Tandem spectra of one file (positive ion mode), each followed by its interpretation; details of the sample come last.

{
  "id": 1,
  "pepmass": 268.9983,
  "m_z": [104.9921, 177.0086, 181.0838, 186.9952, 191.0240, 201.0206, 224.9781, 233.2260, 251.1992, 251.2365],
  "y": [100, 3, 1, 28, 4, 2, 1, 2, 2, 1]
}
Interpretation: Probably not a sample metabolite as such: salt cluster ion, C6H9O6Na4+. Retention 5260 s.

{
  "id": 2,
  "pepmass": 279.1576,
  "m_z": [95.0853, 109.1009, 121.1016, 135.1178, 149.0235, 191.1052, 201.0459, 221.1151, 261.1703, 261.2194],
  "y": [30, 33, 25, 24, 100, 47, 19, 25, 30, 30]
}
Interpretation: Main product ions: 149.0235 C8H5O3+, 109.1009 C8H13+. C16H23O4+; most likely C16H22O4 as [M+H]+. No structure assigned. Retention 5270 s.

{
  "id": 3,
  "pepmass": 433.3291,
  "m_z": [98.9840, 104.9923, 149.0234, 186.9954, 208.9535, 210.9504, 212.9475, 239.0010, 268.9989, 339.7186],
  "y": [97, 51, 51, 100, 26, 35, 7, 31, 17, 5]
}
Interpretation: Tentative composition C27H45O4+. A better scan would help confirm this. Some main peaks are unassigned, so the spectrum may be mixed. Retention 5275 s.

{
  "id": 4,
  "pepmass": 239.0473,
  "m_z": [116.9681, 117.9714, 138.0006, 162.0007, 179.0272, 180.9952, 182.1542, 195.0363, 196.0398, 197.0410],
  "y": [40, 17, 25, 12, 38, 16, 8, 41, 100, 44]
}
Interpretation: Likely inorganic or metal-containing ion. A better scan would help confirm this. Retention 5278 s.

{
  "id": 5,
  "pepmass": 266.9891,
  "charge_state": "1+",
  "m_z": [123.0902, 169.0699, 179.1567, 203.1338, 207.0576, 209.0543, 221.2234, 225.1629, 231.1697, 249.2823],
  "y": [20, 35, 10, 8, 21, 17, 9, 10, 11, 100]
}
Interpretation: Likely inorganic or metal-containing ion. A better scan would help confirm this. Retention 5284 s.

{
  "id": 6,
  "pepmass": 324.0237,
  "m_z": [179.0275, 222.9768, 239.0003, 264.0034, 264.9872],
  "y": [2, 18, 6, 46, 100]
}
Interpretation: Neutral losses: C2H4O2 to 264.0034. Candidate ion formulas, none certain: C8H16KNO8P+ 0.56. The first would be C8H16NO8P as [M+K]+. Assuming C8H16KNO8P+: assigned ions: 264.9872 C6H11KO7P+, 264.0034 C6H12KNO6P+, 222.9768 C4H9KO6P+. Retention 5303 s.

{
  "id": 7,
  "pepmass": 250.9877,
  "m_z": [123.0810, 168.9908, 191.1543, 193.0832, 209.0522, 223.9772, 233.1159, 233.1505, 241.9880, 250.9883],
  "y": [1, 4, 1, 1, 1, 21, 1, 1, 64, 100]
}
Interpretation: Likely inorganic or metal-containing ion. Retention 5316 s.

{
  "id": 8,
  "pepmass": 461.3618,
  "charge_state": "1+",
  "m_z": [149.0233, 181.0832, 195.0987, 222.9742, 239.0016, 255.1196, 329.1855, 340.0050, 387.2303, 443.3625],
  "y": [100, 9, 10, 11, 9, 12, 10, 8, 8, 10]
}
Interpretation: Tentative composition C29H49O4+. A better scan would help confirm this. Retention 5317 s.
Ranked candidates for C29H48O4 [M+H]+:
  1-O-decyl 2-O-undecyl benzene-1,2-dicarboxylate, CCCCCCCCCCCOC(=O)c1ccccc1C(=O)OCCCCCCCCCC (11%)
  1-O-decyl 2-O-(9-methyldecyl) benzene-1,2-dicarboxylate, CCCCCCCCCCOC(=O)c1ccccc1C(=O)OCCCCCCCCC(C)C (5%)
  other (84%)

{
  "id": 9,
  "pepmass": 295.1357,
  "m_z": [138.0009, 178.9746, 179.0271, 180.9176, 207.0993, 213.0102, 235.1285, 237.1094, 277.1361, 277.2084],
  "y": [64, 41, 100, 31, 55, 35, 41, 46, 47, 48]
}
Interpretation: No annotation. Retention 5319 s.

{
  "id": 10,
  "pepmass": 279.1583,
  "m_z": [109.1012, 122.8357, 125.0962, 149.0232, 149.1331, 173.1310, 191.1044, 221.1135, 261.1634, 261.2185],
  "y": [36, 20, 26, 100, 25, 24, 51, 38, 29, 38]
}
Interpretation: Main product ions: 149.1331 C11H17+, 149.0232 C8H5O3+, 125.0962 C8H13O+, 109.1012 C8H13+. C16H23O4+; most likely C16H22O4 as [M+H]+. No structure assigned. Retention 5329 s.

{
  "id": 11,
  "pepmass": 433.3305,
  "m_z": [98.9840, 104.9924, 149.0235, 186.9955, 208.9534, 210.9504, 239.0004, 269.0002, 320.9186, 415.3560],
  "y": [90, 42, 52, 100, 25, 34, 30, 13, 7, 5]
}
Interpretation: Tentative composition C27H45O4+. A better scan would help confirm this. Some main peaks are unassigned, so the spectrum may be mixed. Retention 5335 s.

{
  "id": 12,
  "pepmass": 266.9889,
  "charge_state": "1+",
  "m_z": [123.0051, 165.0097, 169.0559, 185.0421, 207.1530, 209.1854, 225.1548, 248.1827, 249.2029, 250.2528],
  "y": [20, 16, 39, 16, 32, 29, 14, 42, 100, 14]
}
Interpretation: Likely inorganic or metal-containing ion. A better scan would help confirm this. Retention 5345 s.

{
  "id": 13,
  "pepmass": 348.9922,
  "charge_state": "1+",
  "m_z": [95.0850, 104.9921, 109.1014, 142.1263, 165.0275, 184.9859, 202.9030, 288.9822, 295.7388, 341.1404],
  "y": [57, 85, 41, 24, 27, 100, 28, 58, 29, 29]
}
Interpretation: Fragments with one fitting formula: 109.1014 C8H13+, 95.0850 C7H11+. Retention 5365 s.

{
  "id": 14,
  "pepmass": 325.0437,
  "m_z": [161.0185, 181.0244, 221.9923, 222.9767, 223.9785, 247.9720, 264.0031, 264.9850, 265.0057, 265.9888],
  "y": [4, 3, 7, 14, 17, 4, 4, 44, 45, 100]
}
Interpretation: Probably not a sample metabolite as such: calcium adduct ion, CaC16H15NO2S+. Retention 5366 s.

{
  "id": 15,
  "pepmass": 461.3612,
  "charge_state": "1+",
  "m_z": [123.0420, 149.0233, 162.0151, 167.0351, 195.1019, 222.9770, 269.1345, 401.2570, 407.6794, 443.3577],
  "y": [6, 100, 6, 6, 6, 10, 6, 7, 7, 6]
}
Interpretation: C29H49O4+; most likely C29H48O4 as [M+H]+. No structure assigned. A better scan would help confirm this. Retention 5378 s.
Ranked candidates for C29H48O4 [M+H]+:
  1-O-decyl 2-O-undecyl benzene-1,2-dicarboxylate, CCCCCCCCCCCOC(=O)c1ccccc1C(=O)OCCCCCCCCCC (21%)
  2-henicosoxycarbonylbenzoic acid, CCCCCCCCCCCCCCCCCCCCCOC(=O)c1ccccc1C(=O)O (10%)
  other (69%)

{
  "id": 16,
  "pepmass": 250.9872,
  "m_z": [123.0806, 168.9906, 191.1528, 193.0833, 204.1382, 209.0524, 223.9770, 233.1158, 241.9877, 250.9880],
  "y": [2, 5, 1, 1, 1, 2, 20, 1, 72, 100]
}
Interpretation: Likely inorganic or metal-containing ion. Retention 5379 s.

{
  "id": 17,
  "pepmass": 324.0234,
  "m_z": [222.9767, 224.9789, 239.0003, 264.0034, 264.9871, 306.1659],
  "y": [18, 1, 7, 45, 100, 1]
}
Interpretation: Neutral losses: C2H4O2 to 264.0034. Candidate ion formulas, none certain: C8H16KNO8P+ 0.57; C17H11NO2PS+ 0.41. The first would be C8H16NO8P as [M+K]+. Retention 5381 s.

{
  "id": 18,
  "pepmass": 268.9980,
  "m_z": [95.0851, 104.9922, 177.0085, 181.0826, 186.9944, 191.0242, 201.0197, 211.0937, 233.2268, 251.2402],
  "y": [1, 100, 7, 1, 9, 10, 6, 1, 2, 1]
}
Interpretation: Probably not a sample metabolite as such: salt cluster ion, C6H9O6Na4+. Retention 5382 s.

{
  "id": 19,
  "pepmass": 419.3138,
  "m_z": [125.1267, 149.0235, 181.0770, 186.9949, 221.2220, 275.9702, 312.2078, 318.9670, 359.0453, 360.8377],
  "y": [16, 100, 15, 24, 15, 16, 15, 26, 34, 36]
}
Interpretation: Tentative composition C26H43O4+. Retention 5383 s.

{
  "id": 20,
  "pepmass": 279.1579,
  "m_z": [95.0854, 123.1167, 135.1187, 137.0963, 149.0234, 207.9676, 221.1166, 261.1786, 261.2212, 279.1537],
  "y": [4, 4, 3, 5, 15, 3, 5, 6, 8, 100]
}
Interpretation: Fragments with one fitting formula: 137.0963 C9H13O+, 123.1167 C9H15+, 95.0854 C7H11+. Retention 5389 s.

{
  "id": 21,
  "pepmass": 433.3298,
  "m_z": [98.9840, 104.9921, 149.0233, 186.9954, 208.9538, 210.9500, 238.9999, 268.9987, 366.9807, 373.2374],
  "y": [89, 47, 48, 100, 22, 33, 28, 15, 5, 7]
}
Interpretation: Tentative composition C27H45O4+. A better scan would help confirm this. Some main peaks are unassigned, so the spectrum may be mixed. Retention 5396 s.

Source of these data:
Sample origin: Homo sapiens
Acquired on: LTQ Orbitrap Velos
Treatment: MERS-CoV expressing RFP infection
Method: lipidomics, positive mode
Time: 24 hours
Material: Calu-3 2B4 cells
Study: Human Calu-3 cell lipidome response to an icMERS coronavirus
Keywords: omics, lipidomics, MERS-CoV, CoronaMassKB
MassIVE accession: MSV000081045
